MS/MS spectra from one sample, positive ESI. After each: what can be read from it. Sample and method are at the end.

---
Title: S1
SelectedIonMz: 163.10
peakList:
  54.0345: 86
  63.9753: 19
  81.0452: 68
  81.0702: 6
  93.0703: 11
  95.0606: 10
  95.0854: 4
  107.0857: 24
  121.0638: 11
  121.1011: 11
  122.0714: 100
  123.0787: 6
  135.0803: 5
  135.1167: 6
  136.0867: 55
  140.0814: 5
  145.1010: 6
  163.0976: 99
Small ions: 81.0452 C4H5N2+, 54.0345 C3H4N+. Formula: undetermined. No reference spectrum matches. RT = 8.8 min

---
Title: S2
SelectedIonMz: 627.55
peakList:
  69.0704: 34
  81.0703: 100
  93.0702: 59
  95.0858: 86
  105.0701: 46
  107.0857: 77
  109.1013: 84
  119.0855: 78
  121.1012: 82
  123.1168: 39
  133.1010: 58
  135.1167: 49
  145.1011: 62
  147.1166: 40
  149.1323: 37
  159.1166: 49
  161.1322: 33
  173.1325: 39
Small ions: 81.0703 C6H9+, 69.0704 C5H9+. Formula: undetermined. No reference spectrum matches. RT = 8.8 min

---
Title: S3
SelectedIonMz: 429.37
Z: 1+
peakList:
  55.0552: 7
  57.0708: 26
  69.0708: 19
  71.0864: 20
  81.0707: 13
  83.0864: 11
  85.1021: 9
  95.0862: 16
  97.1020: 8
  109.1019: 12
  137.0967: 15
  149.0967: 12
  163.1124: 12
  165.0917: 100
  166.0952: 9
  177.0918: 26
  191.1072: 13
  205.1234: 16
Small ions: 109.1019 C8H13+, 97.1020 C7H13+, 95.0862 C7H11+, 85.1021 C6H13+, 83.0864 C6H11+, 81.0707 C6H9+, 71.0864 C5H11+, 69.0708 C5H9+, 57.0708 C4H9+, 55.0552 C4H7+. Formula: undetermined. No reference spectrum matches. RT = 8.9 min

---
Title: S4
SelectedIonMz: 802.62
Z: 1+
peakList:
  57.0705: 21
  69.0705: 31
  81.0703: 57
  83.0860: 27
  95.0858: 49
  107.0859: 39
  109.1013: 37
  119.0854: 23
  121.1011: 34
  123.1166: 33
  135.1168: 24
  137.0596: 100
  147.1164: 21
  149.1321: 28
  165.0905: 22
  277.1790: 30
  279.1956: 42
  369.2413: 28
Small ions: 83.0860 C6H11+, 69.0705 C5H9+, 57.0705 C4H9+. Formula: undetermined. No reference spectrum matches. RT = 8.8 min

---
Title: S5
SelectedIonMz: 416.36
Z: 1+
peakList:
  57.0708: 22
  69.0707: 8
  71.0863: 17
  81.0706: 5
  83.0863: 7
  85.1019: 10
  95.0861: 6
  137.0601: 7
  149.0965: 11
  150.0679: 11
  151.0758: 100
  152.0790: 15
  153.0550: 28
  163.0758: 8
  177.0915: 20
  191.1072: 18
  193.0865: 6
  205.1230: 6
Small ions: 95.0861 C7H11+, 85.1019 C6H13+, 83.0863 C6H11+, 81.0706 C6H9+, 71.0863 C5H11+, 69.0707 C5H9+, 57.0708 C4H9+. Formula: undetermined. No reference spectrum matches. RT = 8.9 min

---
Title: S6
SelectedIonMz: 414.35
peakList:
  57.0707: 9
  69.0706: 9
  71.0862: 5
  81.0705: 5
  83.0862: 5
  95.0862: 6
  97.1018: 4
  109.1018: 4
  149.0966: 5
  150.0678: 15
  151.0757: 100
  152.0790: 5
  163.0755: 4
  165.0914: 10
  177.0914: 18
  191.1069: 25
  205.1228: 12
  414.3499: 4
Small ions: 95.0862 C7H11+, 71.0862 C5H11+, 69.0706 C5H9+, 57.0707 C4H9+. Formula: undetermined. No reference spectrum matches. RT = 8.9 min

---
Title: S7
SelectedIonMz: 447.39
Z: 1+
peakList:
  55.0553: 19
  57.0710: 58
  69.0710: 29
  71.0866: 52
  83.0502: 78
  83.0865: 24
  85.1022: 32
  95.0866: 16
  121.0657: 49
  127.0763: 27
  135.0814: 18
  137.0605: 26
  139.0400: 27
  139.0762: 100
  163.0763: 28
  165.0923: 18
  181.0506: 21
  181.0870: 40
Small ions: 95.0866 C7H11+, 85.1022 C6H13+, 83.0865 C6H11+, 71.0866 C5H11+, 69.0710 C5H9+, 57.0710 C4H9+, 55.0553 C4H7+. Formula: undetermined. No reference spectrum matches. RT = 8.8 min

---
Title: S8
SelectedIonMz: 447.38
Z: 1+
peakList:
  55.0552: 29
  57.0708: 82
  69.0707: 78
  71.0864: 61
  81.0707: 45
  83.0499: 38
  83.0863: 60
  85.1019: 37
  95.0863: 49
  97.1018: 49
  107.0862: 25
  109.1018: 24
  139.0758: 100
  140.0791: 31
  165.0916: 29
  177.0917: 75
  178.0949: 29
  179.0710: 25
Small ions: 109.1018 C8H13+, 107.0862 C8H11+, 97.1018 C7H13+, 95.0863 C7H11+, 85.1019 C6H13+, 83.0863 C6H11+, 81.0707 C6H9+, 71.0864 C5H11+, 69.0707 C5H9+, 57.0708 C4H9+, 55.0552 C4H7+. Formula: undetermined. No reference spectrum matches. RT = 8.9 min

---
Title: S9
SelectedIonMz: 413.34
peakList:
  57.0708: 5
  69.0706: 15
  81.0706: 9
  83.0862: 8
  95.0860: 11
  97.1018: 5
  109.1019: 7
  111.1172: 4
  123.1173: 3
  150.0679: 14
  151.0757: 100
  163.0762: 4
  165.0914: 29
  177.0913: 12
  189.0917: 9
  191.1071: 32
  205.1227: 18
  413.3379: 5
Small ions: 109.1019 C8H13+, 95.0860 C7H11+, 83.0862 C6H11+, 81.0706 C6H9+, 69.0706 C5H9+. Formula: undetermined. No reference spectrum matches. RT = 8.9 min

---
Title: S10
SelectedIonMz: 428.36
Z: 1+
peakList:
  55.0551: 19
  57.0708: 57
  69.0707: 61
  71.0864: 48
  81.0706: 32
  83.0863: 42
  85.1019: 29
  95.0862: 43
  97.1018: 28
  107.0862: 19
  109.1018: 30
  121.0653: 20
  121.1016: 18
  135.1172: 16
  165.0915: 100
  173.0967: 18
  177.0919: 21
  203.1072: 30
Small ions: 109.1018 C8H13+, 107.0862 C8H11+, 97.1018 C7H13+, 95.0862 C7H11+, 85.1019 C6H13+, 83.0863 C6H11+, 81.0706 C6H9+, 71.0864 C5H11+, 69.0707 C5H9+, 57.0708 C4H9+, 55.0551 C4H7+. Formula: undetermined. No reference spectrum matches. RT = 8.9 min

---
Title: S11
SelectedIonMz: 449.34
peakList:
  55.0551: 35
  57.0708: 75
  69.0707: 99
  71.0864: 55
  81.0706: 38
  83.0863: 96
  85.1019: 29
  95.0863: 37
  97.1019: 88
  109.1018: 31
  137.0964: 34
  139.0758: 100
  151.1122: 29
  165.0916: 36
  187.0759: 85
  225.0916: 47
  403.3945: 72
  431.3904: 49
Small ions: 109.1018 C8H13+, 97.1019 C7H13+, 95.0863 C7H11+, 85.1019 C6H13+, 83.0863 C6H11+, 81.0706 C6H9+, 71.0864 C5H11+, 69.0707 C5H9+, 57.0708 C4H9+, 55.0551 C4H7+. Formula: undetermined. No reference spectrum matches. RT = 8.9 min

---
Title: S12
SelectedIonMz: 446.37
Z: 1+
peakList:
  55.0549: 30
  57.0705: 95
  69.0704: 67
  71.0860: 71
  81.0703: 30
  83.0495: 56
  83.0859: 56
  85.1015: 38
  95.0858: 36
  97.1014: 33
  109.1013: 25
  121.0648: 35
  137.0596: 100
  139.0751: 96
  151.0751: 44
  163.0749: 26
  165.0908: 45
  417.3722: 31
Best ion formula, uncertain: C29H49O3+. What was isolated is the M+1 isotope of that ion. Confidence 0.79. RT = 8.8 min

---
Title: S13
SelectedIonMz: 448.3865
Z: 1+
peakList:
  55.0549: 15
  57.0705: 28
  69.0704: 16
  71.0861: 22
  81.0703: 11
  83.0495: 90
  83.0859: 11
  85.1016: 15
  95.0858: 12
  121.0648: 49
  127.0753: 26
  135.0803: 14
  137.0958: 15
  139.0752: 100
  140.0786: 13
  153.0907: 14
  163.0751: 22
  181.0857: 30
C29H51O3+; most likely C29H50O3 as [M+H]+. No structure assigned. What was isolated is the M+1 isotope of that ion. Confidence 0.74. RT = 8.8 min

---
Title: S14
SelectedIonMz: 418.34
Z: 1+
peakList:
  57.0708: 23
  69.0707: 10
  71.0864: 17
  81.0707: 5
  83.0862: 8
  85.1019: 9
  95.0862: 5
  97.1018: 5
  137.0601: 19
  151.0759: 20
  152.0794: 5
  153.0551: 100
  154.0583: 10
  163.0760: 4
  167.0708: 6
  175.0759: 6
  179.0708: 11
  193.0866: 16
Small ions: 97.1018 C7H13+, 85.1019 C6H13+, 83.0862 C6H11+, 81.0707 C6H9+, 71.0864 C5H11+, 69.0707 C5H9+, 57.0708 C4H9+. Formula: undetermined. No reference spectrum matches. RT = 8.9 min

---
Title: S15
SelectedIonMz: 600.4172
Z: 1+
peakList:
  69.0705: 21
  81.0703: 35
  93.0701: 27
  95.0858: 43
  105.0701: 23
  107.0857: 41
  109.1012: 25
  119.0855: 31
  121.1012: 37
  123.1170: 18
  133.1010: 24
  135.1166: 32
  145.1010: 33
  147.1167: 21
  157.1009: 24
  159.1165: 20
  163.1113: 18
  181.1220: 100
Small ions: 69.0705 C5H9+. Formula: undetermined. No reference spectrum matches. RT = 8.8 min

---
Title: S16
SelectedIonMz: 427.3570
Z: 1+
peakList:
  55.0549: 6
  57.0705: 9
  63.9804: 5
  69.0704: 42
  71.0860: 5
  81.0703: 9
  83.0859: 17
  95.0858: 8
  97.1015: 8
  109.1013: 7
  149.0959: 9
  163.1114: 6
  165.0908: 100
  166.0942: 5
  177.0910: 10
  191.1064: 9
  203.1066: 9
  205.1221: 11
Small ions: 97.1015 C7H13+, 83.0859 C6H11+, 81.0703 C6H9+, 71.0860 C5H11+, 69.0704 C5H9+, 57.0705 C4H9+, 55.0549 C4H7+. Formula: undetermined. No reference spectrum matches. RT = 8.8 min

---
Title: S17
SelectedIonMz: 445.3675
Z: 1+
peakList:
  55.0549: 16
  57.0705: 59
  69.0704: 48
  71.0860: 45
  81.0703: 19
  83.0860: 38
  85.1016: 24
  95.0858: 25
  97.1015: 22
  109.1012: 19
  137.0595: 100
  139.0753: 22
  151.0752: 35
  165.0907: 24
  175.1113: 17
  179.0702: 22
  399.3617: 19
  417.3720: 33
Small ions: 97.1015 C7H13+, 85.1016 C6H13+, 83.0860 C6H11+, 71.0860 C5H11+, 69.0704 C5H9+, 57.0705 C4H9+, 55.0549 C4H7+. Formula: undetermined. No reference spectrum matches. RT = 8.8 min

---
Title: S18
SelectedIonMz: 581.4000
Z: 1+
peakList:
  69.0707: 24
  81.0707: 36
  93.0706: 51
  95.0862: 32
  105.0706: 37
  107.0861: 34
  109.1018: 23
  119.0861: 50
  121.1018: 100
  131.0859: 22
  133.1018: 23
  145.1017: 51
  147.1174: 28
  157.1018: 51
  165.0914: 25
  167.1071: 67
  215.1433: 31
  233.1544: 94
Small ions: 157.1018 C12H13+, 119.0861 C9H11+, 109.1018 C8H13+, 107.0861 C8H11+, 105.0706 C8H9+, 95.0862 C7H11+, 93.0706 C7H9+, 81.0707 C6H9+, 69.0707 C5H9+. Formula: undetermined. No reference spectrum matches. RT = 8.9 min

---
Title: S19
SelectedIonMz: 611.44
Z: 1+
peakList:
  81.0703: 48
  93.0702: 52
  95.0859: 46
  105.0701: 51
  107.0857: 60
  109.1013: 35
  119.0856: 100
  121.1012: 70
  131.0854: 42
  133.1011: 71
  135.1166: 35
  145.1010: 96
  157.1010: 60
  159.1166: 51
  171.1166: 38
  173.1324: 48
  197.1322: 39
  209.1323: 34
Small ions: 81.0703 C6H9+. Formula: undetermined. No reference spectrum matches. RT = 8.8 min

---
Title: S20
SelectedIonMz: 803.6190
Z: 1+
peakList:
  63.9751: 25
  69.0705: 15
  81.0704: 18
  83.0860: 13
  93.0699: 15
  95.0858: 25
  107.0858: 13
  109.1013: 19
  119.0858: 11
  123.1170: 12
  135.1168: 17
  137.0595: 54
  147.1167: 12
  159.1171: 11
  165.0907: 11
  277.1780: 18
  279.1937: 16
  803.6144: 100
Small ions: 83.0860 C6H11+, 81.0704 C6H9+, 69.0705 C5H9+. Formula: undetermined. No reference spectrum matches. RT = 8.8 min

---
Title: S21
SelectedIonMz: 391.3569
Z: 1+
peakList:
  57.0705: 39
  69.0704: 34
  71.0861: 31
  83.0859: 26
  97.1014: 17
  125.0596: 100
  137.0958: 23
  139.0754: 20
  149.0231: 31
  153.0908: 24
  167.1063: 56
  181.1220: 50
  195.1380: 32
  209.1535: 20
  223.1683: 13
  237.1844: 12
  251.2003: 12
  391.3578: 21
Small ions: 97.1014 C7H13+, 83.0859 C6H11+, 71.0861 C5H11+, 69.0704 C5H9+, 57.0705 C4H9+. Formula: undetermined. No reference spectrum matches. RT = 8.8 min

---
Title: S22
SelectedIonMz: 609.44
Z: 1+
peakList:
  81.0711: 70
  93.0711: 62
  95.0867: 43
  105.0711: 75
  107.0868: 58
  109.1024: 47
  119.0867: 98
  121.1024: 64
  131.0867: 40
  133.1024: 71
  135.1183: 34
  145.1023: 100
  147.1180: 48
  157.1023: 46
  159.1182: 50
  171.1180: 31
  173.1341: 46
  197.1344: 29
Small ions: 109.1024 C8H13+, 107.0868 C8H11+, 95.0867 C7H11+, 93.0711 C7H9+, 81.0711 C6H9+. Formula: undetermined. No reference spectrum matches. RT = 8.8 min

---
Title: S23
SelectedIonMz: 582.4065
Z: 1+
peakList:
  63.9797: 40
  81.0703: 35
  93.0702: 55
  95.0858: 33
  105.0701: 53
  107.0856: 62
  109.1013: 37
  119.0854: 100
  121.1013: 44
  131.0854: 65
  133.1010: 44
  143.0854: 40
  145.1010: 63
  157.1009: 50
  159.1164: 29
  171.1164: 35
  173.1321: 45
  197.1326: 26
Small ions: 81.0703 C6H9+. Formula: undetermined. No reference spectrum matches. RT = 8.8 min

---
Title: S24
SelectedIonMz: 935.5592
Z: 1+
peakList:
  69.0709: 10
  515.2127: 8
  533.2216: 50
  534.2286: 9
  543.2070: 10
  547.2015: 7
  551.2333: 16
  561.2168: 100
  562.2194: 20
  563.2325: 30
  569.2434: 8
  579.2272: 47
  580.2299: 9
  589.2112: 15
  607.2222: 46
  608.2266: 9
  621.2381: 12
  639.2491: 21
Small ions: 69.0709 C5H9+. Formula: undetermined. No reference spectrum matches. RT = 8.9 min

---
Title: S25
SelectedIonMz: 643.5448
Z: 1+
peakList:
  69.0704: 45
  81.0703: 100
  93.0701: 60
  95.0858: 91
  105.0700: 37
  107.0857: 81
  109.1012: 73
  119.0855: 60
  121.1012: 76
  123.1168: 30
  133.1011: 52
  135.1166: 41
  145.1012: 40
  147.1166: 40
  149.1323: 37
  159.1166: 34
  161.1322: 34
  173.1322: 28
Small ions: 69.0704 C5H9+. Formula: undetermined. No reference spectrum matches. RT = 8.8 min

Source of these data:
Organism: Euphorbiaceae
Mass spectrometer: Q-Exactive Plus
Preparation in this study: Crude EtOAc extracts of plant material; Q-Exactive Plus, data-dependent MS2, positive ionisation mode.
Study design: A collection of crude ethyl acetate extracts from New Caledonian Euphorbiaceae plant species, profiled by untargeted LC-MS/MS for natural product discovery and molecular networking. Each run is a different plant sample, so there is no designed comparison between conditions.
Extract: ethyl acetate
Setting: New Caledonia
Material: plant crude extract
Method: Q-Exactive Plus, ddMS2, positive mode
Title: New Caledonian Euphorbiaceae part1
Accession: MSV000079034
